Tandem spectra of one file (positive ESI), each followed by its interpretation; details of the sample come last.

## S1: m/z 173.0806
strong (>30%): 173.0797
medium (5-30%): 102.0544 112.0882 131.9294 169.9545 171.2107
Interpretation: Ion formula probably C8H13O4+. tR 12.7 min.

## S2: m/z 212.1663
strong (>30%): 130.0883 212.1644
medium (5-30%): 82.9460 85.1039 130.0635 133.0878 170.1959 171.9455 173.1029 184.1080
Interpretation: Ion formula probably C12H22NO2+. This scan alone may not settle the call. tR 13.2 min.

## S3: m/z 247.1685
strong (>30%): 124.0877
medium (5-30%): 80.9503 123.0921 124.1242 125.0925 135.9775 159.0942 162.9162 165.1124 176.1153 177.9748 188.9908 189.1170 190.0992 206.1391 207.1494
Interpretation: Ion formula probably C16H23O2+. Estimated probability 0.81. tR 13.1 min.

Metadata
Instrument: maXis
Preparation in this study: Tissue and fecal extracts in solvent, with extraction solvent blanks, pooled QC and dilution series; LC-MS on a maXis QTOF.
Sample metadata: run type: pooled QC
Project: CalTech murine model autism study
